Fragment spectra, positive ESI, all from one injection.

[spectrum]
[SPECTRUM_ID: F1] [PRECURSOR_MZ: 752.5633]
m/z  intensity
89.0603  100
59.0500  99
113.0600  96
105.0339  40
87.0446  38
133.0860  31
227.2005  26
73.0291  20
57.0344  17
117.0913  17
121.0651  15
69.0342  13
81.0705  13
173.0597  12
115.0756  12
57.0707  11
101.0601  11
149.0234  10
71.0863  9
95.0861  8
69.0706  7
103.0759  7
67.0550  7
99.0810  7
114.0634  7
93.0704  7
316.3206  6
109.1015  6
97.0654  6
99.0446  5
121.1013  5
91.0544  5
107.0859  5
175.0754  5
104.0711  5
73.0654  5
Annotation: Fragments with one fitting formula: 89.0603 C4H9O2+, 87.0446 C4H7O2+, 81.0705 C6H9+, 73.0291 C3H5O2+, 71.0863 C5H11+, 69.0706 C5H9+, 67.0550 C5H7+, 59.0500 C3H7O+, 57.0707 C4H9+, 57.0344 C3H5O+. Elutes at 28.6 min.

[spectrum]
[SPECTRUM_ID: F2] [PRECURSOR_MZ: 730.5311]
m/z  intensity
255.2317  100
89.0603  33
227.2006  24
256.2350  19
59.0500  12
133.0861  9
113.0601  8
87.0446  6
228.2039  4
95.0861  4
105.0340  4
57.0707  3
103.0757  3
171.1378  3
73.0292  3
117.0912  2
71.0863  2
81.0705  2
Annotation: [M+NH4]+ of C36H72O13; a weak lead is CCCCCCCCCCCCCC(=O)OCCOCCOCCOCCOCCOCCOCCOCCOCCOCCOCCO or something close to it. Likely class: Fatty Acyls. Elutes at 28.6 min.
Ranked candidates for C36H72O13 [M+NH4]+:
CCCCCCCCCCCCCC(=O)OCCOCCOCCOCCOCCOCCOCCOCCOCCOCCOCCO 41%
other 59%
Peaks:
m/z 59.0500 C3H7O+
m/z 87.0446 C4H7O2+
m/z 89.0603 C4H9O2+
m/z 113.0601 C6H9O2+
m/z 227.2006 C14H27O2+
m/z 255.2317 C16H31O2+

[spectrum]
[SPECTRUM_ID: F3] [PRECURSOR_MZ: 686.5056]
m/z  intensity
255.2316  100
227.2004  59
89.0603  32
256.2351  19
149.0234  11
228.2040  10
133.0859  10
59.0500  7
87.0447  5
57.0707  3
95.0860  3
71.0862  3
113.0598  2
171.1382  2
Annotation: [M+NH4]+ of C34H68O12; a weak lead is CCCCCCCCCCCCCC(=O)OCCOCCOCCOCCOCCOCCOCCOCCOCCOCCO or something close to it. Likely class: Fatty Acyls. Elutes at 28.6 min.
Ranked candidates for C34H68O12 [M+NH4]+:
CCCCCCCCCCCCCC(=O)OCCOCCOCCOCCOCCOCCOCCOCCOCCOCCO 35%
other 65%
Peaks:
m/z 59.0500 C3H7O+
m/z 87.0447 C4H7O2+
m/z 89.0603 C4H9O2+
m/z 227.2004 C14H27O2+
m/z 255.2316 C16H31O2+

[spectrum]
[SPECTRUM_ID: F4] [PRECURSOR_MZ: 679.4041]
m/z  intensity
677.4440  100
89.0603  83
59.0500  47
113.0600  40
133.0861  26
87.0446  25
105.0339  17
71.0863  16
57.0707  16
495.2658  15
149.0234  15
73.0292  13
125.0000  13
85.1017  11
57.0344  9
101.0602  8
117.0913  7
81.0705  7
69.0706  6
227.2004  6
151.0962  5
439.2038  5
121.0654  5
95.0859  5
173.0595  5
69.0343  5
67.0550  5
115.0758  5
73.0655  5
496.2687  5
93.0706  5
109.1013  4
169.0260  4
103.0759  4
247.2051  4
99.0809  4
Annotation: Ion formula C32H64KO12+; adduct and structure open. Likely class: Fatty Acyls. This ion alone may not settle the call. Elutes at 28.6 min.
Peaks:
m/z 57.0344 C3H5O+
m/z 57.0707 C4H9+
m/z 59.0500 C3H7O+
m/z 67.0550 C5H7+
m/z 69.0343 C4H5O+
m/z 69.0706 C5H9+
m/z 71.0863 C5H11+
m/z 73.0292 C3H5O2+
m/z 73.0655 C4H9O+
m/z 81.0705 C6H9+
m/z 85.1017 C6H13+
m/z 87.0446 C4H7O2+
m/z 89.0603 C4H9O2+
m/z 93.0706 C7H9+
m/z 95.0859 C7H11+
m/z 101.0602 C5H9O2+
m/z 105.0339 C7H5O+
m/z 109.1013 C8H13+
m/z 113.0600 C6H9O2+
m/z 115.0758 C6H11O2+
m/z 117.0913 C6H13O2+
m/z 121.0654 C8H9O+
m/z 125.0000 C4H6KO2+
m/z 151.0962 C6H15O4+
m/z 227.2004 C14H27O2+

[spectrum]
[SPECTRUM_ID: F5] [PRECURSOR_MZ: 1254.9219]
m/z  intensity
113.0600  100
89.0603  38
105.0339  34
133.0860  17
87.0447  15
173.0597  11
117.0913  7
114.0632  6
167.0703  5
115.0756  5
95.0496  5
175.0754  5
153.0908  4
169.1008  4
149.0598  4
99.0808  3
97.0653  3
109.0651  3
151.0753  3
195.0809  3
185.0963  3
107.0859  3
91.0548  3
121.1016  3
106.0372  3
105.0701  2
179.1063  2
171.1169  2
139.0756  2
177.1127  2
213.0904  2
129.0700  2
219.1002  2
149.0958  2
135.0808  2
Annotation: Fragments with one fitting formula: 89.0603 C4H9O2+, 87.0447 C4H7O2+. Elutes at 28.6 min.

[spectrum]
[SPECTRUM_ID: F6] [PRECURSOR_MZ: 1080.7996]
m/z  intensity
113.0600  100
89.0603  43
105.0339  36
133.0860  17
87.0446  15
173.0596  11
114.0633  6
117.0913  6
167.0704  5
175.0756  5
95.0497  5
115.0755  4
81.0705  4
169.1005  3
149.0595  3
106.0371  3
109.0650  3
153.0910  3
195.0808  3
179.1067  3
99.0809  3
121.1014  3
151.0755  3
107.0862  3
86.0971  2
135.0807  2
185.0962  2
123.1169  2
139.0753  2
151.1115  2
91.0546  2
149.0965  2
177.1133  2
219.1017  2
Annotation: Fragments with one fitting formula: 89.0603 C4H9O2+, 87.0446 C4H7O2+. Elutes at 28.6 min.

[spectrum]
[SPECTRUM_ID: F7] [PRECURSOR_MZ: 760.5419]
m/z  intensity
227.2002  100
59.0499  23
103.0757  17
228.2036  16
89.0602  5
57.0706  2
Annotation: [M+NH4]+ of C37H74O14; a weak lead is CCCCCCCCCCCC(=O)OCCOCCOCCOCCOCCOCCOCCOCCOCCOCCOCCOCCOC or something close to it. Likely class: Fatty Acyls. Elutes at 28.6 min.
Ranked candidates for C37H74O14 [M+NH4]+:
CCCCCCCCCCCC(=O)OCCOCCOCCOCCOCCOCCOCCOCCOCCOCCOCCOCCOC 69%
other 31%
Peaks:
m/z 59.0499 C3H7O+
m/z 89.0602 C4H9O2+
m/z 103.0757 C5H11O2+
m/z 227.2002 C14H27O2+

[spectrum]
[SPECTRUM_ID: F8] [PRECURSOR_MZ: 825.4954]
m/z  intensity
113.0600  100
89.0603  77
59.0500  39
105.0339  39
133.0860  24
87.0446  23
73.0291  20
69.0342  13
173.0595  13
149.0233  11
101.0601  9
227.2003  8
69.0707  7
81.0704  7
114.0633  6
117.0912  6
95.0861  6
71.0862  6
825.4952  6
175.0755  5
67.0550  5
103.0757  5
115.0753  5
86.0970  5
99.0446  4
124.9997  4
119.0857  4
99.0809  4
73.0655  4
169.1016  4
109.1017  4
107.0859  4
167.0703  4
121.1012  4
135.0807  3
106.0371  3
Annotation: Ion formula probably C39H78KO15+. This ion alone may not settle the call. Elutes at 28.6 min.
Peaks:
m/z 59.0500 C3H7O+
m/z 67.0550 C5H7+
m/z 69.0342 C4H5O+
m/z 69.0707 C5H9+
m/z 71.0862 C5H11+
m/z 73.0291 C3H5O2+
m/z 81.0704 C6H9+
m/z 87.0446 C4H7O2+
m/z 89.0603 C4H9O2+
m/z 95.0861 C7H11+
m/z 99.0446 C5H7O2+
m/z 99.0809 C6H11O+
m/z 101.0601 C5H9O2+
m/z 103.0757 C5H11O2+
m/z 105.0339 C7H5O+
m/z 113.0600 C6H9O2+
m/z 115.0753 C6H11O2+
m/z 117.0912 C6H13O2+
m/z 119.0857 C9H11+
m/z 124.9997 C4H6KO2+
m/z 175.0755 C11H11O2+
m/z 227.2003 C14H27O2+
m/z 825.4952 precursor

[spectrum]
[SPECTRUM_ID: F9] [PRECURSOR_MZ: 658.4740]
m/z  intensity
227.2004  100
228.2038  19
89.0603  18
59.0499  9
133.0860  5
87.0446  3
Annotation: [M+NH4]+ of C32H64O12; a weak lead is CCCCCCCCCCCC(=O)OCCOCCOCCOCCOCCOCCOCCOCCOCCOCCO or something close to it. Likely class: Fatty Acyls. Elutes at 28.6 min.
Ranked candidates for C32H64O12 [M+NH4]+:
CCCCCCCCCCCC(=O)OCCOCCOCCOCCOCCOCCOCCOCCOCCOCCO 40%
other 60%
Peaks:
m/z 59.0499 C3H7O+
m/z 89.0603 C4H9O2+
m/z 227.2004 C14H27O2+

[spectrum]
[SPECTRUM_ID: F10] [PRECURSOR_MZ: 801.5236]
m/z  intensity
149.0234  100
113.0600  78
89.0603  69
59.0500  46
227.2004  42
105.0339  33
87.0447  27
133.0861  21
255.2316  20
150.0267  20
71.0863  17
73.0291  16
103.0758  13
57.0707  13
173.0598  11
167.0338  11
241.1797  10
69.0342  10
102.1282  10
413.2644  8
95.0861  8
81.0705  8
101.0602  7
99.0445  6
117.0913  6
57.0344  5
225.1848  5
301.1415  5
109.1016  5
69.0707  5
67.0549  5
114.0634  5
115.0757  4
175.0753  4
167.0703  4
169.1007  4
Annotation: Fragments with one fitting formula: 102.1282 C6H16N+, 89.0603 C4H9O2+, 87.0447 C4H7O2+, 81.0705 C6H9+, 73.0291 C3H5O2+, 71.0863 C5H11+, 59.0500 C3H7O+, 57.0707 C4H9+, 57.0344 C3H5O+. Elutes at 28.6 min.

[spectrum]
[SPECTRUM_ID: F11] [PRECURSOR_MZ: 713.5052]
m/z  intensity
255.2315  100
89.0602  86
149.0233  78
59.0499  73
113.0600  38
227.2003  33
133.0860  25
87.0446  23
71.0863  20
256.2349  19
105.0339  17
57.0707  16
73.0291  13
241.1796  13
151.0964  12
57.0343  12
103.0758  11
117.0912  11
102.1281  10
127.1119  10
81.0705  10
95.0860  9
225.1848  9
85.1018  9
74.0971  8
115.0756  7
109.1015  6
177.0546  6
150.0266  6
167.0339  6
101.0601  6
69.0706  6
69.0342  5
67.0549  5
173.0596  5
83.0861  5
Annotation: Ion formula probably C36H73O13+. Elutes at 28.7 min.
Peaks:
m/z 57.0343 C3H5O+
m/z 57.0707 C4H9+
m/z 59.0499 C3H7O+
m/z 67.0549 C5H7+
m/z 69.0342 C4H5O+
m/z 69.0706 C5H9+
m/z 71.0863 C5H11+
m/z 73.0291 C3H5O2+
m/z 81.0705 C6H9+
m/z 83.0861 C6H11+
m/z 85.1018 C6H13+
m/z 87.0446 C4H7O2+
m/z 89.0602 C4H9O2+
m/z 95.0860 C7H11+
m/z 101.0601 C5H9O2+
m/z 103.0758 C5H11O2+
m/z 105.0339 C7H5O+
m/z 109.1015 C8H13+
m/z 113.0600 C6H9O2+
m/z 115.0756 C6H11O2+
m/z 117.0912 C6H13O2+
m/z 127.1119 C8H15O+
m/z 151.0964 C6H15O4+
m/z 167.0339 C8H7O4+
m/z 177.0546 C10H9O3+
m/z 225.1848 C14H25O2+
m/z 227.2003 C14H27O2+
m/z 241.1796 C14H25O3+
m/z 255.2315 C16H31O2+

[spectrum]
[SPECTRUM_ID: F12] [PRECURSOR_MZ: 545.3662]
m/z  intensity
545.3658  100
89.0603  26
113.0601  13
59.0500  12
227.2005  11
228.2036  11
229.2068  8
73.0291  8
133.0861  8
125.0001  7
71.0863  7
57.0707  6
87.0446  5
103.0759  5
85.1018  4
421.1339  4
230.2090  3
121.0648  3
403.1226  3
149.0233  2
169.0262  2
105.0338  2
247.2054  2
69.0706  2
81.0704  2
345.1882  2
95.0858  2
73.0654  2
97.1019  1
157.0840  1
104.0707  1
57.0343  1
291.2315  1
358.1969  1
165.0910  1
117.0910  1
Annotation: [M+Na]+ of C27H54O9; a weak lead is CCCCCCCCCCCC(=O)OCCOCCOCCOCCOCCOCCOCCOC or something close to it. Likely class: Fatty Acyls. This ion alone may not settle the call. Elutes at 28.7 min.
Peaks:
m/z 57.0707 C4H9+
m/z 59.0500 C3H7O+
m/z 69.0706 C5H9+
m/z 71.0863 C5H11+
m/z 73.0291 C3H5O2+
m/z 73.0654 C4H9O+
m/z 81.0704 C6H9+
m/z 85.1018 C6H13+
m/z 87.0446 C4H7O2+
m/z 89.0603 C4H9O2+
m/z 95.0858 C7H11+
m/z 97.1019 C7H13+
m/z 103.0759 C5H11O2+
m/z 105.0338 C7H5O+
m/z 113.0601 C6H9O2+
m/z 121.0648 C8H9O+
m/z 157.0840 C6H14NaO3+
m/z 227.2005 C14H27O2+
m/z 345.1882 C15H30NaO7+
m/z 545.3658 precursor

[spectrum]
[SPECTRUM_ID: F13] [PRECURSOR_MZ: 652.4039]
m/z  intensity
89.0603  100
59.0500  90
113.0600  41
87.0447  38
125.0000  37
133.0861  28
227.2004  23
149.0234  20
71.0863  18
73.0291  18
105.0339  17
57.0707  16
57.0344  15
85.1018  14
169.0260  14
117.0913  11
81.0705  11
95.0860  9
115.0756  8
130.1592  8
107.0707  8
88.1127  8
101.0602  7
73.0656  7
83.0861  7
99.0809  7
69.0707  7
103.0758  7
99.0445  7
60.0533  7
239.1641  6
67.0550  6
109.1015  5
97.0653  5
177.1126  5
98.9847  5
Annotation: Ion formula probably C30H63KNO11+. This ion alone may not settle the call. Elutes at 28.7 min.
Peaks:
m/z 57.0344 C3H5O+
m/z 57.0707 C4H9+
m/z 59.0500 C3H7O+
m/z 67.0550 C5H7+
m/z 69.0707 C5H9+
m/z 71.0863 C5H11+
m/z 73.0291 C3H5O2+
m/z 73.0656 C4H9O+
m/z 81.0705 C6H9+
m/z 83.0861 C6H11+
m/z 85.1018 C6H13+
m/z 87.0447 C4H7O2+
m/z 88.1127 C5H14N+
m/z 89.0603 C4H9O2+
m/z 95.0860 C7H11+
m/z 97.0653 C6H9O+
m/z 98.9847 C2H4KO2+
m/z 99.0445 C5H7O2+
m/z 99.0809 C6H11O+
m/z 101.0602 C5H9O2+
m/z 103.0758 C5H11O2+
m/z 105.0339 C7H5O+
m/z 107.0707 C4H11O3+
m/z 109.1015 C8H13+
m/z 113.0600 C6H9O2+
m/z 115.0756 C6H11O2+
m/z 117.0913 C6H13O2+
m/z 125.0000 C4H6KO2+
m/z 130.1592 C8H20N+
m/z 169.0260 C6H10KO3+
m/z 177.1126 C8H17O4+
m/z 227.2004 C14H27O2+
m/z 239.1641 C14H23O3+

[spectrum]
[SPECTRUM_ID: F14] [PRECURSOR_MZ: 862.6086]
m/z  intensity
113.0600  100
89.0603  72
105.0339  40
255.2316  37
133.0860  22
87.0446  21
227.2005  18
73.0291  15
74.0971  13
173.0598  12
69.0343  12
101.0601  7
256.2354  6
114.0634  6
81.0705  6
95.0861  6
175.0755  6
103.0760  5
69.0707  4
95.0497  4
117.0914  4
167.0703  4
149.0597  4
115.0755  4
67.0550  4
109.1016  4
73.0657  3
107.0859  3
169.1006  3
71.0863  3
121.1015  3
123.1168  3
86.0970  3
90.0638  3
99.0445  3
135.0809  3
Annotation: Fragments with one fitting formula: 89.0603 C4H9O2+, 87.0446 C4H7O2+, 81.0705 C6H9+, 74.0971 C4H12N+, 73.0291 C3H5O2+. Elutes at 28.7 min.

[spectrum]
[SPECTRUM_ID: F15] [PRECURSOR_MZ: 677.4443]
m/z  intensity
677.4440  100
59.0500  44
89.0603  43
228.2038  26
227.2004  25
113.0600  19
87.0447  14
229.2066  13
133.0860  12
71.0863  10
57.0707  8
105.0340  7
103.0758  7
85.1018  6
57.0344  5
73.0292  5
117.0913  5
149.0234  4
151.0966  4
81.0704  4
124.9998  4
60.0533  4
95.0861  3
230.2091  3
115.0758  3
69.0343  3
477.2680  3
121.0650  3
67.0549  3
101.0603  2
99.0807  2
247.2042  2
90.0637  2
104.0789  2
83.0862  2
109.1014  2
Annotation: Ion formula probably C33H66NaO12+. Elutes at 28.7 min.
Ranked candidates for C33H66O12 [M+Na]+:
CCCCCCCCCCCC(=O)OCCOCCOCCOCCOCCOCCOCCOCCOCCOCCOC 37%
other 63%
Peaks:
m/z 57.0344 C3H5O+
m/z 57.0707 C4H9+
m/z 59.0500 C3H7O+
m/z 67.0549 C5H7+
m/z 69.0343 C4H5O+
m/z 71.0863 C5H11+
m/z 73.0292 C3H5O2+
m/z 81.0704 C6H9+
m/z 83.0862 C6H11+
m/z 85.1018 C6H13+
m/z 87.0447 C4H7O2+
m/z 89.0603 C4H9O2+
m/z 95.0861 C7H11+
m/z 99.0807 C6H11O+
m/z 101.0603 C5H9O2+
m/z 103.0758 C5H11O2+
m/z 105.0340 C7H5O+
m/z 109.1014 C8H13+
m/z 113.0600 C6H9O2+
m/z 115.0758 C6H11O2+
m/z 117.0913 C6H13O2+
m/z 121.0650 C8H9O+
m/z 151.0966 C6H15O4+
m/z 227.2004 C14H27O2+
m/z 477.2680 C21H42NaO10+
m/z 677.4440 precursor

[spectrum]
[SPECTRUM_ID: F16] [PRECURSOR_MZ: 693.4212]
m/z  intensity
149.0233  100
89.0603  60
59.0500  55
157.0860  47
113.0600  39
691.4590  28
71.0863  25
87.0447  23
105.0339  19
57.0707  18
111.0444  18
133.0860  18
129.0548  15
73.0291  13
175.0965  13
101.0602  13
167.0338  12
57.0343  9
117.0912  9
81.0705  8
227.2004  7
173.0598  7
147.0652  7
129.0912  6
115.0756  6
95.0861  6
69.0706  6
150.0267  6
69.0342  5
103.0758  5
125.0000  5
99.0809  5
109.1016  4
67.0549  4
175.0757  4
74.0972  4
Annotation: [M+K]+ of C33H66O12; a weak lead is CCCCCCCCCCCC(=O)OCCOCCOCCOCCOCCOCCOCCOCCOCCOCCOC or something close to it. Likely class: Fatty Acyls. This ion alone may not settle the call. Elutes at 28.7 min.
Peaks:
m/z 57.0343 C3H5O+
m/z 57.0707 C4H9+
m/z 59.0500 C3H7O+
m/z 67.0549 C5H7+
m/z 69.0342 C4H5O+
m/z 69.0706 C5H9+
m/z 71.0863 C5H11+
m/z 73.0291 C3H5O2+
m/z 81.0705 C6H9+
m/z 87.0447 C4H7O2+
m/z 89.0603 C4H9O2+
m/z 95.0861 C7H11+
m/z 99.0809 C6H11O+
m/z 101.0602 C5H9O2+
m/z 103.0758 C5H11O2+
m/z 105.0339 C7H5O+
m/z 109.1016 C8H13+
m/z 111.0444 C6H7O2+
m/z 113.0600 C6H9O2+
m/z 115.0756 C6H11O2+
m/z 117.0912 C6H13O2+
m/z 125.0000 C4H6KO2+
m/z 129.0548 C6H9O3+
m/z 129.0912 C7H13O2+
m/z 147.0652 C6H11O4+
m/z 157.0860 C8H13O3+
m/z 167.0338 C8H7O4+
m/z 175.0757 C11H11O2+
m/z 175.0965 C8H15O4+
m/z 227.2004 C14H27O2+

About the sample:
Species: Theonella swinhoei
Instrument: Q Exactive
Sample metadata: strain: yellow chemotype
Title: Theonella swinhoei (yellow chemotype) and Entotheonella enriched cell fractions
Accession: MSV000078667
